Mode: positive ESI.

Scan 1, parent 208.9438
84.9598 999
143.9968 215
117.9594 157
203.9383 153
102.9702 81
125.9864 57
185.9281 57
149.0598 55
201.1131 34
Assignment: Reads as inorganic or metal-containing ion. Retention 383 s.

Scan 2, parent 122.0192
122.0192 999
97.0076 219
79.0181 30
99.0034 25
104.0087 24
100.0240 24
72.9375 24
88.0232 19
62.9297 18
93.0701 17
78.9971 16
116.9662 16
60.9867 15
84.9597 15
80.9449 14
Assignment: Losses from the precursor: H2O to 104.0087. Retention 593 s.

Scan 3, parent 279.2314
81.0702 999 C6H9+
279.2319 988 C18H31O2+ (precursor)
95.0854 748 C7H11+
67.0546 556 C5H7+
64.9778 509
57.0703 302 C4H9+
109.1009 277 C8H13+
261.2203 255 C18H29O+ loss of H2O
219.0565 204
121.1010 204 C9H13+
133.1011 198 C10H13+
123.1165 175 C9H15+
93.0699 165 C7H9+
69.0703 162 C5H9+
221.8398 136
90.9766 125
87.9152 112
54.0563 107
Assignment: A weak lead: FA 18:2;O, C18H32O3, [M+H-H2O]+. Retention 620 s.

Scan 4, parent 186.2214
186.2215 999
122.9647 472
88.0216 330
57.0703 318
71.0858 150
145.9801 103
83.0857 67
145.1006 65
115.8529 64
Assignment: Composition C12H28N+; not identified further. Retention 621 s.

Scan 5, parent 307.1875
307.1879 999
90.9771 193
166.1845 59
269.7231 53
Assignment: Ion formula probably C16H28NaO4+. Another ion of the same compound would help confirm this. Retention 628 s.

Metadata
Mass spectrometer: Q Exactive
Study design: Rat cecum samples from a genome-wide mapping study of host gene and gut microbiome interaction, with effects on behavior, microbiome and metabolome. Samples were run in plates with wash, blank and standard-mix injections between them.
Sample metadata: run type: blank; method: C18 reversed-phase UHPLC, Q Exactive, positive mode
Data set: SEED - Rat Cecum
